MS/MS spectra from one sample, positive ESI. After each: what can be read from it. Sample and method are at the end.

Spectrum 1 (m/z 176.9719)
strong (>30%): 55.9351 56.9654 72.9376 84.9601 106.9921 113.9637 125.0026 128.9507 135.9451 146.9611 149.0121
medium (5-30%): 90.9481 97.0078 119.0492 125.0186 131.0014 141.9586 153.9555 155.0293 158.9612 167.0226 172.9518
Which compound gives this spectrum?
Reads as inorganic or metal-containing ion. Estimated probability 0.80. Eluted at 6.5 min.

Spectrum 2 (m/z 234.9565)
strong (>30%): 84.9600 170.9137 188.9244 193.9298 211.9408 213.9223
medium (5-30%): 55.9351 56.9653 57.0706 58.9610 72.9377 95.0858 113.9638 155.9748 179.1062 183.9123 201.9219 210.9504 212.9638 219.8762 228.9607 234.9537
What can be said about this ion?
Probably not a sample metabolite as such: iron adduct ion, FeC5H8N2O3Cl+. Estimated probability 0.77. Eluted at 6.5 min.

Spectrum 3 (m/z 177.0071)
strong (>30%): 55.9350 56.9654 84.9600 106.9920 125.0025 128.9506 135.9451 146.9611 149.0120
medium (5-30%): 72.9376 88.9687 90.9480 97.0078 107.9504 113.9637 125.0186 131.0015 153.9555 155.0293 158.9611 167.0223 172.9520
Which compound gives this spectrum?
Probably not a sample metabolite as such: iron adduct ion, FeC2H9N4O2+. Estimated probability 0.91. Eluted at 6.5 min.

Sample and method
MS platform: Q Exactive Plus
Run type: pooled QC
Method: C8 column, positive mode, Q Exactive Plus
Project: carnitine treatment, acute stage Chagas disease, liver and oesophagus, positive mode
